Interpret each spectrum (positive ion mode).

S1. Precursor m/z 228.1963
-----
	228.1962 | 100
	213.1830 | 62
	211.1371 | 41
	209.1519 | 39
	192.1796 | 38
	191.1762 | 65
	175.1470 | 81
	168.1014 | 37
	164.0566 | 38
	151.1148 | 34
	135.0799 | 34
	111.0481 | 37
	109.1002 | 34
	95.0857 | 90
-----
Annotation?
Tentative composition C13H26NO2+. Elutes at 4.5 min.

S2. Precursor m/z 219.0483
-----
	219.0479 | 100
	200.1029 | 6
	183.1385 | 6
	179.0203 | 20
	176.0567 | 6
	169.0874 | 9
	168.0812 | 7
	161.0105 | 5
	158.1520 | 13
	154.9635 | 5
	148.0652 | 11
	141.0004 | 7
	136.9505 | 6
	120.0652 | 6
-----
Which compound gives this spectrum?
Losses from the precursor: C6H6 to 141.0004. Elutes at 4.4 min.

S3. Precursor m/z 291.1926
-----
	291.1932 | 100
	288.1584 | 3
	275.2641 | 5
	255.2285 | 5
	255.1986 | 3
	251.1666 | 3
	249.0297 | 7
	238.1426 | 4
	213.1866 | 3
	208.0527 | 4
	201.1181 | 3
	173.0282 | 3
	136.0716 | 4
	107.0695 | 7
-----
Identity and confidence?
Tentative composition C16H28NaO3+. This ion alone may not settle the call. Elutes at 4.4 min.

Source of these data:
Mass spectrometer: maXis
Method: C18 reverse phase, ESI positive, maXis
Run type: blank
Dataset: Shiseido skin samples
